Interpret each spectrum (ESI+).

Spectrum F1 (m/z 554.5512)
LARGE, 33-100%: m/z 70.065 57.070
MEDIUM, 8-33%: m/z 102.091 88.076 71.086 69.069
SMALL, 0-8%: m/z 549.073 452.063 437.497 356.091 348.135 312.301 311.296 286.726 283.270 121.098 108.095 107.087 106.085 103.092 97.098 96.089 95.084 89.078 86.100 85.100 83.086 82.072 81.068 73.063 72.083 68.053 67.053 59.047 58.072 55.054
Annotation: Best ion formula, uncertain: C35H72NO3+. Confidence 0.88. RT = 197 s.
Fragment ions: m/z 55.054 C4H7+; m/z 57.070 C4H9+; m/z 67.053 C5H7+; m/z 69.069 C5H9+; m/z 71.086 C5H11+; m/z 73.063 C4H9O+; m/z 81.068 C6H9+; m/z 83.086 C6H11+; m/z 85.100 C6H13+; m/z 95.084 C7H11+

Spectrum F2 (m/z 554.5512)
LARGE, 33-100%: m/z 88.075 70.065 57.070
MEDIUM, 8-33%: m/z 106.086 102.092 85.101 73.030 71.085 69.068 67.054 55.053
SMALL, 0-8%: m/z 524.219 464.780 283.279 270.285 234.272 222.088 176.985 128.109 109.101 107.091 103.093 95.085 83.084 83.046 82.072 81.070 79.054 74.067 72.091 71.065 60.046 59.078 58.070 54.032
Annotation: Best ion formula, uncertain: C35H72NO3+. Confidence 0.88. RT = 204 s.
Fragment ions: m/z 55.053 C4H7+; m/z 57.070 C4H9+; m/z 67.054 C5H7+; m/z 69.068 C5H9+; m/z 71.085 C5H11+; m/z 79.054 C6H7+; m/z 85.101 C6H13+; m/z 109.101 C8H13+

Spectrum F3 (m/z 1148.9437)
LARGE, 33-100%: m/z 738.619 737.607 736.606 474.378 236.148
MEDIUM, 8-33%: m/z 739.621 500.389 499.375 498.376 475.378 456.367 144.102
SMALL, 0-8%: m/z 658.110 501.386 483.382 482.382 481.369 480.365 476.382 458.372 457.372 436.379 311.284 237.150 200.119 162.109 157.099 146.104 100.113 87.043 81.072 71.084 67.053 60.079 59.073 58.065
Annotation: Small ions: 60.079 C3H10N+, 58.065 C3H8N+. RT = 204 s

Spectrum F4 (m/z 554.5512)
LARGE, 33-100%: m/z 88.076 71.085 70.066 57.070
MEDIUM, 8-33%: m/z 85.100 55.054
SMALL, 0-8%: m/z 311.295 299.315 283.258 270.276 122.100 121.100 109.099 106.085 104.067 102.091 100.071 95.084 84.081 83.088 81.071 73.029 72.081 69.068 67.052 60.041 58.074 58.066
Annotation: Best ion formula, uncertain: C35H72NO3+. Confidence 0.88. RT = 205 s.
Fragment ions: m/z 55.054 C4H7+; m/z 57.070 C4H9+; m/z 71.085 C5H11+; m/z 81.071 C6H9+; m/z 85.100 C6H13+; m/z 95.084 C7H11+

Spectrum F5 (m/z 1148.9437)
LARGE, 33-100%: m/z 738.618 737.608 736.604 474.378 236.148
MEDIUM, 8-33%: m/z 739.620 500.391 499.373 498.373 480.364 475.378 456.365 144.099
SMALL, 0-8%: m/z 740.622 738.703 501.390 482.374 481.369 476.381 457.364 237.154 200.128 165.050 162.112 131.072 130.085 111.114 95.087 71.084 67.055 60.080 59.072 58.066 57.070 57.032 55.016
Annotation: Small ions: 60.080 C3H10N+, 58.066 C3H8N+. RT = 206 s

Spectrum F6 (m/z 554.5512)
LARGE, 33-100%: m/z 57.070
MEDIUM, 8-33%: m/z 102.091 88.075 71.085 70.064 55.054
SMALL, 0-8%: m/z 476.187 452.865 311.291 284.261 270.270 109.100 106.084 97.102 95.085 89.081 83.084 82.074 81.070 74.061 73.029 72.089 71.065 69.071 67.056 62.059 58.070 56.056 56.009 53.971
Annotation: Best ion formula, uncertain: C35H72NO3+. Confidence 0.88. RT = 206 s.
Fragment ions: m/z 55.054 C4H7+; m/z 57.070 C4H9+; m/z 69.071 C5H9+; m/z 71.085 C5H11+; m/z 73.029 C3H5O2+; m/z 81.070 C6H9+; m/z 95.085 C7H11+

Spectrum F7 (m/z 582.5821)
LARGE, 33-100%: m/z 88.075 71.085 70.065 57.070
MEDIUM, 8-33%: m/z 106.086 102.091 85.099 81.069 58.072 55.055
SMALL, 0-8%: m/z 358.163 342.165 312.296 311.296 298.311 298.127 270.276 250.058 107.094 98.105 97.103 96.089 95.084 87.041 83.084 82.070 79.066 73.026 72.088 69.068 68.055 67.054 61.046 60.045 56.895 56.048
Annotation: Tentative formulas, best first: C37H76NO3+ 0.64. Top candidate: [M+H]+ of C37H75NO3. If C37H76NO3+: peaks explained: 311.296 C20H39O2+, 106.086 C4H12NO2+, 102.091 C5H12NO+, 88.075 C4H10NO+, 83.084 C6H11+, 81.069 C6H9+, 71.085 C5H11+, 70.065 C4H8N+, 67.054 C5H7+, 60.045 C2H6NO+, 57.070 C4H9+, 55.055 C4H7+. RT = 206 s

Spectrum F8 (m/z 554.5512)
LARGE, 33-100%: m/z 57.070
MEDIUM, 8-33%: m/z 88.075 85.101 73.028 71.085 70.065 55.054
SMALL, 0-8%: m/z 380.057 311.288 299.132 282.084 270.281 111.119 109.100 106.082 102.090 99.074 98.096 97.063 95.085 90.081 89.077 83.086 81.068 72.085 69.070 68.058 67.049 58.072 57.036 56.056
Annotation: Best ion formula, uncertain: C35H72NO3+. Confidence 0.88. RT = 207 s.
Fragment ions: m/z 55.054 C4H7+; m/z 57.070 C4H9+; m/z 69.070 C5H9+; m/z 71.085 C5H11+; m/z 73.028 C3H5O2+; m/z 81.068 C6H9+; m/z 85.101 C6H13+; m/z 95.085 C7H11+

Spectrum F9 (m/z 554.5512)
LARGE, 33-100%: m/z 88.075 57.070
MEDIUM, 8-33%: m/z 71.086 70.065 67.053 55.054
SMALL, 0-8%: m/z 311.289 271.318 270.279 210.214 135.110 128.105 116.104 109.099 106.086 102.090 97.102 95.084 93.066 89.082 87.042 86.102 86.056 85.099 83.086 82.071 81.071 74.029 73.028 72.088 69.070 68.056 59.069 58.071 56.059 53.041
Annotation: Best ion formula, uncertain: C35H72NO3+. Confidence 0.88. RT = 208 s.
Fragment ions: m/z 55.054 C4H7+; m/z 57.070 C4H9+; m/z 67.053 C5H7+; m/z 71.086 C5H11+; m/z 81.071 C6H9+

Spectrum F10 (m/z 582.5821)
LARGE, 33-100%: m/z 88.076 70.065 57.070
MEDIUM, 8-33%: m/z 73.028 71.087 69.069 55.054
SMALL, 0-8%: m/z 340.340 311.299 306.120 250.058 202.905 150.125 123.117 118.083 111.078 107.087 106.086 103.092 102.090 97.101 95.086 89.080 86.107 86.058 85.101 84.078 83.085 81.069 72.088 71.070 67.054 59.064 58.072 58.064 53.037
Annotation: Tentative formulas, best first: C37H76NO3+ 0.62. Top candidate: [M+H]+ of C37H75NO3. If C37H76NO3+: main product ions: 106.086 C4H12NO2+, 102.090 C5H12NO+, 95.086 C7H11+, 88.076 C4H10NO+, 85.101 C6H13+, 83.085 C6H11+, 81.069 C6H9+, 73.028 C3H5O2+, 71.087 C5H11+, 70.065 C4H8N+, 69.069 C5H9+, 67.054 C5H7+, 57.070 C4H9+, 55.054 C4H7+. RT = 208 s

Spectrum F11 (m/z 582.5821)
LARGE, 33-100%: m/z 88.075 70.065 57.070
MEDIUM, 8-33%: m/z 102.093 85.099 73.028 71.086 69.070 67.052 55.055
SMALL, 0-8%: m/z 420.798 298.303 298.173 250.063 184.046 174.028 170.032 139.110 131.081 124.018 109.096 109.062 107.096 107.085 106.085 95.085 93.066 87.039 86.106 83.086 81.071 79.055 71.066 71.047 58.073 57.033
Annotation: Tentative formulas, best first: C37H76NO3+ 0.36. Small ions: 88.075 C4H10NO+, 73.028 C3H5O2+, 71.086 C5H11+, 70.065 C4H8N+, 69.070 C5H9+, 57.070 C4H9+, 55.055 C4H7+. Possible markers: 70.065 (proline immonium). RT = 209 s

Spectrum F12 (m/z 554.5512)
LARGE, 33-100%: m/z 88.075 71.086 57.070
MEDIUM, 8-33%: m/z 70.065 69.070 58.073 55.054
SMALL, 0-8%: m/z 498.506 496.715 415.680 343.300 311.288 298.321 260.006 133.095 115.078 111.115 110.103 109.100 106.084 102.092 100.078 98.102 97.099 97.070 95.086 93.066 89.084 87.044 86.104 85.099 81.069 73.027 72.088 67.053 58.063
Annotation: Best ion formula, uncertain: C35H72NO3+. Confidence 0.88. RT = 211 s.
Fragment ions: m/z 55.054 C4H7+; m/z 57.070 C4H9+; m/z 69.070 C5H9+; m/z 71.086 C5H11+; m/z 73.027 C3H5O2+; m/z 97.099 C7H13+

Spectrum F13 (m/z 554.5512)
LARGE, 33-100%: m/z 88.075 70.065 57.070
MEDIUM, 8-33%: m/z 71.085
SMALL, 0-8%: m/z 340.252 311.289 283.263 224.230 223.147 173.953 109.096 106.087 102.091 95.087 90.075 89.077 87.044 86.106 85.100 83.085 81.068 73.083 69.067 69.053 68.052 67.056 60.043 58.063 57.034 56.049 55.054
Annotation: Best ion formula, uncertain: C35H72NO3+. Confidence 0.88. RT = 212 s.
Fragment ions: m/z 55.054 C4H7+; m/z 57.070 C4H9+; m/z 71.085 C5H11+; m/z 81.068 C6H9+; m/z 83.085 C6H11+

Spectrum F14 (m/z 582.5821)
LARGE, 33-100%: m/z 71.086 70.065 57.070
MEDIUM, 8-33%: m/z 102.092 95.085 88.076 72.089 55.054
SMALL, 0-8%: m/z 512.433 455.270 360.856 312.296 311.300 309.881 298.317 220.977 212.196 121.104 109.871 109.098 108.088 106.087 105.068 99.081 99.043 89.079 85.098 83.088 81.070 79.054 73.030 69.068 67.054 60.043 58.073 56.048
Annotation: Tentative formulas, best first: C37H76NO3+ 0.63. Top candidate: [M+H]+ of C37H75NO3. If C37H76NO3+: assigned ions: 102.092 C5H12NO+, 95.085 C7H11+, 88.076 C4H10NO+, 81.070 C6H9+, 73.030 C3H5O2+, 71.086 C5H11+, 70.065 C4H8N+, 57.070 C4H9+, 55.054 C4H7+. RT = 212 s

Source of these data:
Organism or sample type: Antarctic bacteria
Instrument: Agilent QTOF
Study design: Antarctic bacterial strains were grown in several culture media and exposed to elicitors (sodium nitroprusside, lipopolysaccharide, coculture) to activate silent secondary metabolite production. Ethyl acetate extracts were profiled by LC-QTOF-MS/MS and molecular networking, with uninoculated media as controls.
Run details: medium: CGA
Study: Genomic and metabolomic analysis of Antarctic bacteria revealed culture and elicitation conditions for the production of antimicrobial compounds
Tags: Metabolome, Antarctic, Bacteria
Accession: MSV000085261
